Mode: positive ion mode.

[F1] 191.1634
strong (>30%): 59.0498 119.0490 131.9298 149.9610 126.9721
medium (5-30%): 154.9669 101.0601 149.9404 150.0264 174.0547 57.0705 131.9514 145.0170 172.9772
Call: Ion C10H23O3+, likely [M+H]+ of C10H22O3; structure open. Much of the strong signal is not assigned to this ion. Eluted at 0.1 min.

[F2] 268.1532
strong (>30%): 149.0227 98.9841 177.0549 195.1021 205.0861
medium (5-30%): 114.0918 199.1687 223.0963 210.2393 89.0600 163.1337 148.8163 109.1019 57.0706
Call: Ion C14H22NO4+, likely [M+NH4]+ of C14H18O4; structure open. Much of the strong signal is not assigned to this ion. Eluted at 0.1 min.

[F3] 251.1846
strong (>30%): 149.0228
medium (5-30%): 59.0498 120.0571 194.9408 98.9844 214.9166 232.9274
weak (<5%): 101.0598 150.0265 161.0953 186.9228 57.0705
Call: Tentative composition C12H27O5+. The call may need more than this one scan. Much of the strong signal is not assigned to this ion. Eluted at 0.1 min.

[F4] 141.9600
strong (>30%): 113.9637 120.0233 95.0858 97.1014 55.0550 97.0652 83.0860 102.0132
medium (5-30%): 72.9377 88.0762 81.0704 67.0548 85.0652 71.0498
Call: Formula: undetermined. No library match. Eluted at 0.1 min.

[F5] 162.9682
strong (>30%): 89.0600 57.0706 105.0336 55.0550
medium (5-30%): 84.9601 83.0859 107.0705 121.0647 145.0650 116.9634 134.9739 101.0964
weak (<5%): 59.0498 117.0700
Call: Formula: undetermined. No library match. Eluted at 0.1 min.

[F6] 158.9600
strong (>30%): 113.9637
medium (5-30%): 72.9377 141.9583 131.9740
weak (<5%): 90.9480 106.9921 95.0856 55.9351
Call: Reads as inorganic or metal-containing ion. (p = 0.80). Eluted at 0.1 min.

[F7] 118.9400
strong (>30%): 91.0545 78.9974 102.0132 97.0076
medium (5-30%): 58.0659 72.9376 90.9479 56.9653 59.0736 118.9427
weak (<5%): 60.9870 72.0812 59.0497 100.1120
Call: Formula: undetermined. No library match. Eluted at 0.1 min.

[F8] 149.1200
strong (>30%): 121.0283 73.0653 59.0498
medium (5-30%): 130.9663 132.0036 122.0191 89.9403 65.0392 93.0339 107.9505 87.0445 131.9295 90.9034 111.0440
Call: Formula: undetermined. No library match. Eluted at 0.1 min.

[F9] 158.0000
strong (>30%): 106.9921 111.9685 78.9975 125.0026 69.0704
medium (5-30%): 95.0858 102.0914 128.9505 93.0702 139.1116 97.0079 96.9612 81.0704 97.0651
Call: Formula: undetermined. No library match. Eluted at 0.1 min.

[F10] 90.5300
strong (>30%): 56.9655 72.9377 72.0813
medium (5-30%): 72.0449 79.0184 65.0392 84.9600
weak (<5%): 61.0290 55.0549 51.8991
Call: Formula: undetermined. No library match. Eluted at 0.1 min.

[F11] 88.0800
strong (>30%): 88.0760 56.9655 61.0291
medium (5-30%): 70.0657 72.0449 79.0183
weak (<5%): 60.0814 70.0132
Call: Formula: undetermined. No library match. Eluted at 0.1 min.

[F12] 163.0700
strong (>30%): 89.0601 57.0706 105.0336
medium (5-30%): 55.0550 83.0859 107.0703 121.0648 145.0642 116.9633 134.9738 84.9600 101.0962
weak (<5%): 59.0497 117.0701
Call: Small ions: 107.0703 C4H11O3+, 89.0601 C4H9O2+. Commonly read as 89.0601 (polyethylene glycol unit), though other structures fit. Formula: undetermined. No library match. Eluted at 0.1 min.

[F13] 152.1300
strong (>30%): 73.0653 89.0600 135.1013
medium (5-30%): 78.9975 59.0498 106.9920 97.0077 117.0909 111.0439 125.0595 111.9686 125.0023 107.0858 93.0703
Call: Small ions: 107.0858 C8H11+, 93.0703 C7H9+. Formula: undetermined. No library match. Eluted at 0.1 min.

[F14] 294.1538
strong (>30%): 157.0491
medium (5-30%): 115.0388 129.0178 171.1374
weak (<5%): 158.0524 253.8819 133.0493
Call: [M+NH4]+ of C12H20O7, probably Triethyl citrate, CCOC(=O)CC(O)(CC(=O)OCC)C(=O)OCC. Class: Carboxylic acids and derivatives. (p = 0.88). Eluted at 0.2 min.
Candidates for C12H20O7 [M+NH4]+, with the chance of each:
Triethyl citrate, CCOC(=O)CC(O)(CC(=O)OCC)C(=O)OCC 0.88
other 0.12
Annotated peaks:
171.1374 C10H19O2+
157.0491 C7H9O4+
129.0178 C5H5O4+
115.0388 C5H7O3+

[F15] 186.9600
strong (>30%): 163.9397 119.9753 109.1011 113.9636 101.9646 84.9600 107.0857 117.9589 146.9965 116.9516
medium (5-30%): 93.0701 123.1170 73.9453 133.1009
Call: Reads as inorganic or metal-containing ion. (p = 0.80). Eluted at 0.2 min.

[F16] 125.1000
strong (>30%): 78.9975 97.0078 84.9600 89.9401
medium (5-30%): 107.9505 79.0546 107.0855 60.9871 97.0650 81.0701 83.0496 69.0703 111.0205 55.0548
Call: Formula: undetermined. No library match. Eluted at 0.2 min.

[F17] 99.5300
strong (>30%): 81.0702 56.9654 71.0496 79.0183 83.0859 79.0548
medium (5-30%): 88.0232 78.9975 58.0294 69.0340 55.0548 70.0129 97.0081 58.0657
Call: Formula: undetermined. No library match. Eluted at 0.2 min.

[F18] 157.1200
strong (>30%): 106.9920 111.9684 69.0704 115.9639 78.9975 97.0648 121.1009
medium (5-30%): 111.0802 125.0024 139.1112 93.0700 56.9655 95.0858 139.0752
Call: Ion formula C9H17O2+; adduct and structure open. Eluted at 0.2 min.

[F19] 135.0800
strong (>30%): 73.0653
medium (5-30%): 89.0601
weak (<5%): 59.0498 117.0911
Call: Ion formula C9H11O+; adduct and structure open. Eluted at 0.2 min.

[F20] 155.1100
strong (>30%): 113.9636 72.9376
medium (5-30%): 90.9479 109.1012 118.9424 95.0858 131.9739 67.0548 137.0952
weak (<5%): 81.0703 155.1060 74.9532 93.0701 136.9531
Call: Formula: undetermined. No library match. Eluted at 0.2 min.

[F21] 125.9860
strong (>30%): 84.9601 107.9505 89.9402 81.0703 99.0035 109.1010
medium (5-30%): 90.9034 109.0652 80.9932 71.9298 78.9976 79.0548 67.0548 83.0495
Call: Reads as inorganic or metal-containing ion. A better scan would help confirm this. (p = 0.77). Eluted at 0.2 min.

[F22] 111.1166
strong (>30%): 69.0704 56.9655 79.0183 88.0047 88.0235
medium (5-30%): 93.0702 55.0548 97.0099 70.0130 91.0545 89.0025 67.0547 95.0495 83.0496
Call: Ion formula C8H15+; adduct and structure open. A better scan would help confirm this. Much of the strong signal is not assigned to this ion. Eluted at 0.2 min.

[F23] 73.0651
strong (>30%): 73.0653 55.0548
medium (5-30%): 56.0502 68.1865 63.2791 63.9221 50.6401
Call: Ion C4H9O+, likely [M+H]+ of C4H8O; structure open. A better scan would help confirm this. (p = 0.81). Eluted at 0.2 min.
Candidates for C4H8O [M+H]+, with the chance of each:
2-methylpropanal, CC(C)C=O 0.27
Butanal, CCCC=O 0.16
Butanone, CCC(C)=O 0.15
other 0.42
Annotated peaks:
73.0653 precursor
55.0548 C4H7+ (loss of H2O)

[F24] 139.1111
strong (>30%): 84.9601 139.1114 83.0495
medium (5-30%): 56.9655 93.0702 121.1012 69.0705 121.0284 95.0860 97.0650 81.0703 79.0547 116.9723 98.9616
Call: Ion formula C9H15O+; adduct and structure open. (p = 1.00). Eluted at 0.2 min.
Candidates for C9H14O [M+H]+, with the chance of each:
Trans,cis-2,6-Nonadienal, CCC=CCCC=CC=O 0.08
7-methyloct-6-en-1-yn-3-ol, C#CC(O)CCC=C(C)C 0.05
CC(C)C1C=CC(=O)CC1 0.05
other 0.82
Annotated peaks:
139.1114 precursor
121.1012 C9H13+ (loss of H2O)
97.0650 C6H9O+ (loss of C3H6)
95.0860 C7H11+ (loss of C2H4O)
93.0702 C7H9+ (loss of C2H6O)
83.0495 C5H7O+ (loss of C4H8)
81.0703 C6H9+ (loss of C3H6O)
79.0547 C6H7+ (loss of C3H8O)
69.0705 C5H9+ (loss of C4H6O)

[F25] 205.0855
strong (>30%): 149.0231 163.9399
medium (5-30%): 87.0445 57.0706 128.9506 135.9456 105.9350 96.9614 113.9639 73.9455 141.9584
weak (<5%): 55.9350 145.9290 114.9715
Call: [M+H-H2O]+ of C12H14O4; a weak lead is Monobutyl phthalate, CCCCOC(=O)c1ccccc1C(=O)O or something close to it. Class: Benzene and substituted derivatives. (p = 0.67). Eluted at 0.2 min.
Candidates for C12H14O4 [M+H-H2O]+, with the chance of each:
Monobutyl phthalate, CCCCOC(=O)c1ccccc1C(=O)O 0.30
other 0.70
Annotated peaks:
149.0231 C8H5O3+ (loss of C4H8)
87.0445 C4H7O2+
57.0706 C4H9+

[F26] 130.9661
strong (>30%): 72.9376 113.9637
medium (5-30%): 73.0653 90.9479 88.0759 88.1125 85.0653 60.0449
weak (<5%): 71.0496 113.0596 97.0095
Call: Reads as iron adduct ion (FeC2H5NO2+). (p = 0.97). Eluted at 0.2 min.

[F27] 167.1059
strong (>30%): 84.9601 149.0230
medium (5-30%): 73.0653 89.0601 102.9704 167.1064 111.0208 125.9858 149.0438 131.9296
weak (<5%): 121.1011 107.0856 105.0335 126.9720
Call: Ion C10H15O2+, likely [M+H]+ of C10H14O2; structure open. Much of the strong signal is not assigned to this ion. Eluted at 0.2 min.

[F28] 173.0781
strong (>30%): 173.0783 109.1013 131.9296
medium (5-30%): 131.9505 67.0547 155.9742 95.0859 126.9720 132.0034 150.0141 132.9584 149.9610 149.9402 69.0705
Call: Tentative composition C6H14NaO4+. The call may need more than this one scan. Much of the strong signal is not assigned to this ion. Eluted at 0.3 min.

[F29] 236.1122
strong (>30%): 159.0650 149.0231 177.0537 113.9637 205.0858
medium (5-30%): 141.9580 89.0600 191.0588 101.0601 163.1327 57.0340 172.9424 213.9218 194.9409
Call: Ion C9H18NO6+, likely [M+NH4]+ of C9H14O6; structure open. Much of the strong signal is not assigned to this ion. Eluted at 0.3 min.

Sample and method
Listed for the study as a whole: Bacteria, Fungi
Mass spectrometer: Q Exactive Plus
Study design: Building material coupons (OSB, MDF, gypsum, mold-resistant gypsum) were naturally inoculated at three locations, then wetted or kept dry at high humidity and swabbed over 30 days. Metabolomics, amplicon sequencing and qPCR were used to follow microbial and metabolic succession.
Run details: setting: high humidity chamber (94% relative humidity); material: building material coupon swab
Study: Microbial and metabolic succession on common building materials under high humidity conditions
Keywords: metabolomics, built environment
Repository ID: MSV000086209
